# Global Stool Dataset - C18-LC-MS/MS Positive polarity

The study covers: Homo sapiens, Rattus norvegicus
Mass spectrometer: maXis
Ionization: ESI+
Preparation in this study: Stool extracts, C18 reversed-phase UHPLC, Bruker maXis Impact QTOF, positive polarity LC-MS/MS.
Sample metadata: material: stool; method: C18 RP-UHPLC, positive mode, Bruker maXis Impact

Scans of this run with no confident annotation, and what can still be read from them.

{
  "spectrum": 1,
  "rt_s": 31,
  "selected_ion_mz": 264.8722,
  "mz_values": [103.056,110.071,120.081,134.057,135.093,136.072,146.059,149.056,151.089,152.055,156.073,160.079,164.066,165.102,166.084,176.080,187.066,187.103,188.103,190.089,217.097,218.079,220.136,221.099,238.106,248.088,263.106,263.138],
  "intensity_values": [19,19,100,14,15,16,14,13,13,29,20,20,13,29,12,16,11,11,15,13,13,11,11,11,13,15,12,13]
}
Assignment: Unknown.

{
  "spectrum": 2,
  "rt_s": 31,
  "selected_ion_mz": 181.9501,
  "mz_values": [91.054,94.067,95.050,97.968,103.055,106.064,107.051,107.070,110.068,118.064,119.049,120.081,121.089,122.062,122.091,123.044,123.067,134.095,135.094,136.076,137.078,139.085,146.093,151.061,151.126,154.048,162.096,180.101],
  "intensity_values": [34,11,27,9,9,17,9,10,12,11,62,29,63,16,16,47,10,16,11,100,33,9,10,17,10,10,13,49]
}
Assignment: Unassigned.

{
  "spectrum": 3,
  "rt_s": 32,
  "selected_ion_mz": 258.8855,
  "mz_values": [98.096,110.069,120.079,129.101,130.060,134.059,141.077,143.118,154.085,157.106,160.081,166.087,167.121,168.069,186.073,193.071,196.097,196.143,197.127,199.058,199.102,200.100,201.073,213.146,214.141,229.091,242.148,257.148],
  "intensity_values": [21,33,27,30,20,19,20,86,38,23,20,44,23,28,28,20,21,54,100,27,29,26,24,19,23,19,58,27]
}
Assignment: Unassigned.

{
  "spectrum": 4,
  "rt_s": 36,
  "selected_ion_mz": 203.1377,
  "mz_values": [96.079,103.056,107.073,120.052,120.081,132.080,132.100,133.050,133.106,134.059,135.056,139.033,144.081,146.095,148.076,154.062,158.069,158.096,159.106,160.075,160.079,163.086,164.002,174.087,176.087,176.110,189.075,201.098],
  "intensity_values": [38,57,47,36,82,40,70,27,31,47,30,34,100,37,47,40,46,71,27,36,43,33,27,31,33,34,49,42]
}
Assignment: Tentative composition C9H19N2O3+. A better scan would help confirm this. Some main peaks are unassigned, so the spectrum may be mixed.

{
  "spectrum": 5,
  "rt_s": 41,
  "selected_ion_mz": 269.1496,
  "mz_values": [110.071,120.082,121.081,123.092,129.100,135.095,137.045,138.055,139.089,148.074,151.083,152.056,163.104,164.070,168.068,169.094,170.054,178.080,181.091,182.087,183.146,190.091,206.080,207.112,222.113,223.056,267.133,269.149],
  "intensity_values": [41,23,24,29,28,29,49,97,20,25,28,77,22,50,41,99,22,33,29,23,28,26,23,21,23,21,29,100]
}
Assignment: Losses from the precursor: C6H10O4 to 123.092. Fragments with one fitting formula: 123.092 C7H11N2+.

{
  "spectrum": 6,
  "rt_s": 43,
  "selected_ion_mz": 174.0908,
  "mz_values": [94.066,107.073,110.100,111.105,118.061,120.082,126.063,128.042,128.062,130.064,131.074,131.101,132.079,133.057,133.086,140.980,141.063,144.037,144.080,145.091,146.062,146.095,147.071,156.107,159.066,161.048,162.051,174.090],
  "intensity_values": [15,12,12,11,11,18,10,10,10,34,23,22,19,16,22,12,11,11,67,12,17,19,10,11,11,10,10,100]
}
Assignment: Likely formula C11H11NO ([M+H]+, ion C11H12NO+).

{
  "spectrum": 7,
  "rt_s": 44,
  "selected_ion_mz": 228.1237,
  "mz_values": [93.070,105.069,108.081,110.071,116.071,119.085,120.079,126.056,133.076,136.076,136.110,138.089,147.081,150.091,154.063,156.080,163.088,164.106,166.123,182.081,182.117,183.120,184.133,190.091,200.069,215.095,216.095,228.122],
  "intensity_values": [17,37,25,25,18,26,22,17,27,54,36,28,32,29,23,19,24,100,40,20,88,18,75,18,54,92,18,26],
  "assignment": ["C7H9+ loss of C4H9NO4","C8H9+ loss of C3H9NO4","C7H10N+ loss of C4H8O4","","C5H10NO2+ loss of C6H8O2","C9H11+ loss of C2H7NO4","","","","C8H10NO+ loss of C3H8O3","","","C10H11O+ loss of CH7NO3","C9H12NO+ loss of C2H6O3","","C11H10N+ loss of H8O4","","C10H14NO+ loss of CH2O2 + H2O","C10H16NO+ loss of CH2O3","C9H12NO3+ loss of C2H6O","C10H16NO2+ loss of CH2O2","","C10H18NO2+ loss of CO2","","","","","precursor"]
}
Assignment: Tentative composition C11H18NO4+.

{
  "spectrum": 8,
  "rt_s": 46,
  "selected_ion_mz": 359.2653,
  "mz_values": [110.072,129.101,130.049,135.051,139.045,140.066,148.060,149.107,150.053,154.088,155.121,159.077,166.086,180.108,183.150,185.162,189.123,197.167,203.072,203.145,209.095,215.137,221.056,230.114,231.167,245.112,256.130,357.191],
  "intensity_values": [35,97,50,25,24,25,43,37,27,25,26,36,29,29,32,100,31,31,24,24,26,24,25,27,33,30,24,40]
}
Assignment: Tentative composition C17H35N4O4+. A better scan would help confirm this.

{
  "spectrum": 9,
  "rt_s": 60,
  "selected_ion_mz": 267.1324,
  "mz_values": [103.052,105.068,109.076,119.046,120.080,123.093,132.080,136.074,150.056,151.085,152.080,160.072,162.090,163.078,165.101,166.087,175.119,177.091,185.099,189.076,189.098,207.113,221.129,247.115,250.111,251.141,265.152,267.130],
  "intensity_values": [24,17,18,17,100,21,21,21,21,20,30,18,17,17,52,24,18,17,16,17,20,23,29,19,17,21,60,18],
  "assignment": ["","","C6H9N2+ loss of C7H10O4","","C8H10N+ loss of C5H9NO4","","C9H10N+ loss of C4H9NO4","C8H10NO+ loss of C5H9NO3","C8H8NO2+ loss of C5H11NO2","","","","C10H12NO+ loss of C3H7NO3","","C9H13N2O+ loss of C4H6O3","","","C11H13O2+ loss of C2H6N2O2","","","","C11H15N2O2+ loss of C2H4O2","C12H17N2O2+ loss of CH2O2","","","","",""]
}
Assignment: Tentative composition C13H19N2O4+. A better scan would help confirm this.

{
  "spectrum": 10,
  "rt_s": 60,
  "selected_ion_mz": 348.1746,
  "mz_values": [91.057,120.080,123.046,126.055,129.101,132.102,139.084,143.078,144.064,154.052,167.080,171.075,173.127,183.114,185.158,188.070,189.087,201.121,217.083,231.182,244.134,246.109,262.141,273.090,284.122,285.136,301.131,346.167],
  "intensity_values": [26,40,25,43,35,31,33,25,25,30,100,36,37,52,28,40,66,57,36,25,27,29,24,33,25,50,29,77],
  "assignment": ["","C8H10N+","","C6H8NO2+","C6H13N2O+","C6H14NO2+","","","C6H10NO3+","","","C7H11N2O3+ loss of C7H15NO4","C8H17N2O2+ loss of C6H9NO5","C9H15N2O2+ loss of C5H11NO5","","C11H10NO2+ loss of C3H16N2O5","C7H13N2O4+ loss of C7H13NO3","C9H17N2O3+ loss of C5H9NO4","C8H13N2O5+ loss of C6H13NO2","","","C9H16N3O5+ loss of C5H10O2","","","C12H18N3O5+ loss of C2H8O2","","",""]
}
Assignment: Likely formula C14H25N3O7 ([M+H]+, ion C14H26N3O7+). A better scan would help confirm this.
Structure candidates for C14H25N3O7 [M+H]+, most likely first: Ser-Glu-Leu, CC(C)CC(NC(=O)C(CCC(=O)O)NC(=O)C(N)CO)C(=O)O: 0.08; Ser-Glu-Ile, CCC(C)C(NC(=O)C(CCC(=O)O)NC(=O)C(N)CO)C(=O)O: 0.08; something else: 0.84

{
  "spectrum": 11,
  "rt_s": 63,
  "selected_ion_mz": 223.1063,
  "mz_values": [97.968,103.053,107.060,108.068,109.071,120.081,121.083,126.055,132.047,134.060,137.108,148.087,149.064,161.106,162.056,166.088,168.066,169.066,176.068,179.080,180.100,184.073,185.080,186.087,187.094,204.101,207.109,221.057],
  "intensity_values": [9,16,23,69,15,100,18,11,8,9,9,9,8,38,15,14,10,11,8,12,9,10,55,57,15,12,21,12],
  "assignment": ["","C8H7+ loss of C3H8N2O3","C6H7N2+ loss of C5H8O3","","","C8H10N+ loss of C3H5NO3","","C6H8NO2+ loss of C5H7NO","","C8H8NO+ loss of C3H7NO2","C8H13N2+ loss of C3H2O3","","","C10H13N2+ loss of CH2O3","","","C8H10NO3+ loss of C3H5N","","","C9H11N2O2+ loss of C2H4O","","","","","","","",""]
}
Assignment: [M+H]+ of C11H14N2O3; a weak lead is Glycyl-phenylalanine, NCC(=O)NC(Cc1ccccc1)C(=O)O or something close to it. Likely class: Carboxylic acids and derivatives.
Structure candidates for C11H14N2O3 [M+H]+, most likely first: Glycyl-phenylalanine, NCC(=O)NC(Cc1ccccc1)C(=O)O: 0.69; something else: 0.31

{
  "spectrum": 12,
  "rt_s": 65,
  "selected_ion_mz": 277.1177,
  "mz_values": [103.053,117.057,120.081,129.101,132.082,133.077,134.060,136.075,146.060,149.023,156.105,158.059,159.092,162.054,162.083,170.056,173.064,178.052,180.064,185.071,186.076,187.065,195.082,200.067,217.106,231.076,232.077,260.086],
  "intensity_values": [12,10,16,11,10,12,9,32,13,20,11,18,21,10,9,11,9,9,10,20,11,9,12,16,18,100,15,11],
  "assignment": ["C8H7+ loss of C6H10N2O4","","C8H10N+ loss of C6H7NO4","C6H13N2O+ loss of C8H4O3","","C8H9N2+ loss of C6H8O4","C8H8NO+ loss of C6H9NO3","C8H10NO+ loss of C6H7NO3","C9H8NO+ loss of C5H9NO3","C8H5O3+ loss of C6H12N2O","","C10H8NO+ loss of C4H9NO3","C10H11N2+ loss of C4H6O4","C9H8NO2+ loss of C5H9NO2","","","","","C9H10NO3+ loss of C5H7NO","C11H9N2O+ loss of C3H8O3","C8H12NO4+ loss of C6H5N","","","","","C12H11N2O3+ loss of C2H6O","",""]
}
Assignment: [M+H]+ of C14H16N2O4; best candidate, uncertain: Oxagrelate, CCOC(=O)c1c(C)cc2c(CO)n[nH]c(=O)c2c1C.
Structure candidates for C14H16N2O4 [M+H]+, most likely first: Oxagrelate, CCOC(=O)c1c(C)cc2c(CO)n[nH]c(=O)c2c1C: 0.58; something else: 0.42

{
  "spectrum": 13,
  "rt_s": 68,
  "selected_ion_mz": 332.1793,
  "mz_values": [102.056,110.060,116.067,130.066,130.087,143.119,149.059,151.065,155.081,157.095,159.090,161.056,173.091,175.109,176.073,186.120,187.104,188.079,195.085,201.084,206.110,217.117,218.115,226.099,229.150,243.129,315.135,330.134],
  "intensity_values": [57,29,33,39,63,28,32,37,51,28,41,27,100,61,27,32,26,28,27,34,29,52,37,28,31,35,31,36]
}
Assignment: Tentative composition C14H26N3O6+. A better scan would help confirm this.

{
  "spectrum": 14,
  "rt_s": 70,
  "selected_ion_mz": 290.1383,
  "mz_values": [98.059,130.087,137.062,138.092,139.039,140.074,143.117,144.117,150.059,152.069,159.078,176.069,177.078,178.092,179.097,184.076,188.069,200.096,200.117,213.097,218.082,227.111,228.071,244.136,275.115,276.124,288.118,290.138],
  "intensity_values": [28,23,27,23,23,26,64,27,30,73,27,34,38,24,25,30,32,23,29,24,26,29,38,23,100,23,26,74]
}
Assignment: Likely formula C16H19NO4 ([M+H]+, ion C16H20NO4+). Some main peaks are unassigned, so the spectrum may be mixed.

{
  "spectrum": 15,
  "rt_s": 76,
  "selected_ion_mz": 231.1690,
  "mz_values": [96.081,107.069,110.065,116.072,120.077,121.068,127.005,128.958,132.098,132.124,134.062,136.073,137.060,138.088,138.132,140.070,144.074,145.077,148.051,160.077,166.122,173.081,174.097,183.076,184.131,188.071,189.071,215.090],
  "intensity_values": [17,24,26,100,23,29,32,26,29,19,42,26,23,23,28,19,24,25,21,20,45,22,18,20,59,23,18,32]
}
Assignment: Fragments with one fitting formula: 107.069 C4H11O3+, 96.081 C6H10N+.

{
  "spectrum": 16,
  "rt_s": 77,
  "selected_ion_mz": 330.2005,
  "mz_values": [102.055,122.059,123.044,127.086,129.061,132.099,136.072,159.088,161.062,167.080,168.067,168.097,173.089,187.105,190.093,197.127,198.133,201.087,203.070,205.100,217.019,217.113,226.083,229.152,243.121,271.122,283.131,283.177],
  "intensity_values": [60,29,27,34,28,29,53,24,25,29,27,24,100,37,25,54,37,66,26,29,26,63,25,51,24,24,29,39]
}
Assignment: Fragments with one fitting formula: 102.055 C4H8NO2+.

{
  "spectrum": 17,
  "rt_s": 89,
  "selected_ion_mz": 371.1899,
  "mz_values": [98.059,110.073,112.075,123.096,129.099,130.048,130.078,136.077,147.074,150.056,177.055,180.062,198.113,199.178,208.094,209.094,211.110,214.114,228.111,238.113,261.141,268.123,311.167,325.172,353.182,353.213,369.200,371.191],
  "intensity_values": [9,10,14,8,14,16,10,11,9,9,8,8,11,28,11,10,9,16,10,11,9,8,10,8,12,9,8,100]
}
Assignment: Losses from the precursor: C2H4O2 to 311.167.

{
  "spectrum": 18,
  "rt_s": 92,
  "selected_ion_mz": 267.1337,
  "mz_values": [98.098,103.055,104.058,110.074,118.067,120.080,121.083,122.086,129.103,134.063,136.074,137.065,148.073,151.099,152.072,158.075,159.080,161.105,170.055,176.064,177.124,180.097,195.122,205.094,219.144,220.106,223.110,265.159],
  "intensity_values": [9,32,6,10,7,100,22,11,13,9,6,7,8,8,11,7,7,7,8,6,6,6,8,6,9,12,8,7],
  "assignment": ["","C8H7+ loss of C5H12N2O4","","","","C8H10N+ loss of C5H9NO4","","","C6H13N2O+ loss of C7H6O3","","","","","","","","C11H11O+ loss of C2H8N2O3","","","","","","","","","","",""]
}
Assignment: Tentative composition C13H19N2O4+. Likely class: Carboxylic acids and derivatives.

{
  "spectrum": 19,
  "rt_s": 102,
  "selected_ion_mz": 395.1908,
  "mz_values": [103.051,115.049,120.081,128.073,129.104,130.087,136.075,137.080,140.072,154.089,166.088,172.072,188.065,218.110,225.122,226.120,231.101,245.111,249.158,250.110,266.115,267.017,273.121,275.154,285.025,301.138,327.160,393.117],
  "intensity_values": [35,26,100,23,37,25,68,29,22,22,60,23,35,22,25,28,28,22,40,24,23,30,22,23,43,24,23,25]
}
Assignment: Fragments with one fitting formula: 120.081 C8H10N+, 115.049 C4H7N2O2+.
